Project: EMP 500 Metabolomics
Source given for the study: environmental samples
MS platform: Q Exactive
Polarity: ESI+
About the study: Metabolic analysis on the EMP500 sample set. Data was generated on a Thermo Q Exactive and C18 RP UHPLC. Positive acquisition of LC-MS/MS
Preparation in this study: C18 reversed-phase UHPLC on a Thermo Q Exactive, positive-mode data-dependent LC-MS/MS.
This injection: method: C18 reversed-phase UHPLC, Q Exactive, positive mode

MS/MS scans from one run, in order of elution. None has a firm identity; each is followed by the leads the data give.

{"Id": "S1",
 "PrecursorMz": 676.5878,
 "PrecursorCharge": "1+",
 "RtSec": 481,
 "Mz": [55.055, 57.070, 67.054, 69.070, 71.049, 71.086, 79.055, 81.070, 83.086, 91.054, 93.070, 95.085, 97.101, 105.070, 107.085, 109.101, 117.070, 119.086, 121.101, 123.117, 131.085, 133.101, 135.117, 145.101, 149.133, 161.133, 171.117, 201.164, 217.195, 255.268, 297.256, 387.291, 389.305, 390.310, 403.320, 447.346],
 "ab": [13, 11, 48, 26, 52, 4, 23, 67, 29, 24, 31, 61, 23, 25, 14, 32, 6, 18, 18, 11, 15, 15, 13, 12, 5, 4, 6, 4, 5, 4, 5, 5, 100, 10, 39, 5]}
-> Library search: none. Formula candidates: C42H78NO5+, score 0.82. If right, neutral C42H74O5, [M+NH4]+. Assuming C42H78NO5+: peaks explained: 447.346 C28H47O4+, 403.320 C26H43O3+, 389.305 C25H41O3+, 217.195 C16H25+, 201.164 C15H21+, 171.117 C13H15+, 161.133 C12H17+, 149.133 C11H17+, 145.101 C11H13+, 135.117 C10H15+, 133.101 C10H13+, 131.085 C10H11+, 123.117 C9H15+, 121.101 C9H13+, 119.086 C9H11+, 117.070 C9H9+, 109.101 C8H13+, 107.085 C8H11+, 105.070 C8H9+, 97.101 C7H13+, 95.085 C7H11+, 93.070 C7H9+, 91.054 C7H7+, 83.086 C6H11+, 81.070 C6H9+, 79.055 C6H7+, 71.086 C5H11+, 71.049 C4H7O+, 69.070 C5H9+, 67.054 C5H7+, 57.070 C4H9+, 55.055 C4H7+.

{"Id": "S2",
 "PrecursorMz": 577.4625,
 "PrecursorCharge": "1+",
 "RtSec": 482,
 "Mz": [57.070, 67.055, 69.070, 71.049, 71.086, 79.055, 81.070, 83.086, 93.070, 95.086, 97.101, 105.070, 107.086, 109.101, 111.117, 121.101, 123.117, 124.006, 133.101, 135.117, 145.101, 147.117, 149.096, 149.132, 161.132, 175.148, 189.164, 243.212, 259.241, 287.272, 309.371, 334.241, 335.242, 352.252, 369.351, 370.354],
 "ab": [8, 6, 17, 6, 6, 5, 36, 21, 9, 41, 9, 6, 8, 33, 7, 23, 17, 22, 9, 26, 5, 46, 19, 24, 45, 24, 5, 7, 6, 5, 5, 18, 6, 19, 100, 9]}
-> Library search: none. No confident formula. Small ions: 161.132 C12H17+, 149.132 C11H17+, 149.096 C10H13O+, 147.117 C11H15+, 135.117 C10H15+, 133.101 C10H13+, 123.117 C9H15+, 121.101 C9H13+, 111.117 C8H15+, 109.101 C8H13+, 107.086 C8H11+, 105.070 C8H9+, 97.101 C7H13+, 95.086 C7H11+, 93.070 C7H9+, 83.086 C6H11+, 81.070 C6H9+, 71.086 C5H11+, 71.049 C4H7O+, 69.070 C5H9+, 67.055 C5H7+, 57.070 C4H9+.

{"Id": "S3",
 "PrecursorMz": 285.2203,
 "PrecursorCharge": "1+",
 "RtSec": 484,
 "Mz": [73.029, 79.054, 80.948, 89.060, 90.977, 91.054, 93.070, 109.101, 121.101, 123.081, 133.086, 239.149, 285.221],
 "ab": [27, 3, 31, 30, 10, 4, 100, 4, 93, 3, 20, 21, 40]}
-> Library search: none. No confident formula. Small ions: 121.101 C9H13+, 93.070 C7H9+, 73.029 C3H5O2+.

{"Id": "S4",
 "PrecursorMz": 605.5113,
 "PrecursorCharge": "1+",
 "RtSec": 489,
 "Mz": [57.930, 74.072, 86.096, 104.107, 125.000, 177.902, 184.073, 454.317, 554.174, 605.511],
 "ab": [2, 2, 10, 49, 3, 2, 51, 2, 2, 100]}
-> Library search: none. No confident formula. Small ions: 104.107 C5H14NO+, 86.096 C5H12N+.

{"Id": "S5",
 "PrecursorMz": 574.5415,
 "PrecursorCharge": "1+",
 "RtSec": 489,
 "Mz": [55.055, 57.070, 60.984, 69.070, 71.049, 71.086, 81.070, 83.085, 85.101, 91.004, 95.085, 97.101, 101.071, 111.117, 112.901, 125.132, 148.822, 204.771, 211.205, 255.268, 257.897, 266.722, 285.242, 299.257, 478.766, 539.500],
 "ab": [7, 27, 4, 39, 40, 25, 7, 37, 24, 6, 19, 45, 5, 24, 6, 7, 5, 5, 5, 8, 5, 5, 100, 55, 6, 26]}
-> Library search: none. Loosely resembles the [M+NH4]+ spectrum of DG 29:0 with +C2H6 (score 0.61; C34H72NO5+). Formula candidates: C34H72NO5+, score 0.28. Small ions: 125.132 C9H17+, 111.117 C8H15+, 101.071 C4H9N2O+, 97.101 C7H13+, 95.085 C7H11+, 85.101 C6H13+, 83.085 C6H11+, 81.070 C6H9+, 71.086 C5H11+, 71.049 C4H7O+, 69.070 C5H9+, 57.070 C4H9+, 55.055 C4H7+.

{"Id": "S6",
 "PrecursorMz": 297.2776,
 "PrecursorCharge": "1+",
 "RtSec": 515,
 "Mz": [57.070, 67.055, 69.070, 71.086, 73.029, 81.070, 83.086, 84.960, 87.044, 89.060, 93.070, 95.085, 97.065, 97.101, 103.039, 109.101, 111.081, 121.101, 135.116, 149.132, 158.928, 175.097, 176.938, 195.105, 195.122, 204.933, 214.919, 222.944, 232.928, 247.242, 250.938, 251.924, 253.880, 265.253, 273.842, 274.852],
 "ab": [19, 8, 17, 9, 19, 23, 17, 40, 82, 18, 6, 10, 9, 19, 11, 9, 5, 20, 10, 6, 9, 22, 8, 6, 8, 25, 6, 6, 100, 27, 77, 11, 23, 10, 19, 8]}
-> C19H37O2+; most likely C19H36O2 as [M+H]+. No structure assigned. Some main peaks are unassigned, so the spectrum may be mixed.

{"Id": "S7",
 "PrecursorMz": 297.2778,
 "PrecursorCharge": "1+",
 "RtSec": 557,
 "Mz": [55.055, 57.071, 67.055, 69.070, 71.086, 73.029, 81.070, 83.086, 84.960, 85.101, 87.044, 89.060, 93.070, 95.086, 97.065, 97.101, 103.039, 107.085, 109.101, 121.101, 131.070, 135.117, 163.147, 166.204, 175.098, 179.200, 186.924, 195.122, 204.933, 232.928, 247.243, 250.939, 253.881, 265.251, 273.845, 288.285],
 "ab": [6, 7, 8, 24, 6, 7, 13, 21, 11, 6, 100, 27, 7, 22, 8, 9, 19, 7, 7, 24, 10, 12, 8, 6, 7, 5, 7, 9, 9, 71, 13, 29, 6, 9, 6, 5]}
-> C19H37O2+; most likely C19H36O2 as [M+H]+. No structure assigned. Likely class: Fatty Acyls. (p = 0.84).
Peak assignments: 55.055: C4H7+; 57.071: C4H9+; 67.055: C5H7+; 69.070: C5H9+; 71.086: C5H11+; 73.029: C3H5O2+; 81.070: C6H9+; 83.086: C6H11+; 85.101: C6H13+; 87.044: C4H7O2+; 93.070: C7H9+; 95.086: C7H11+; 97.065: C6H9O+; 97.101: C7H13+; 107.085: C8H11+; 109.101: C8H13+; 121.101: C9H13+; 135.117: C10H15+; 247.243: C18H31+
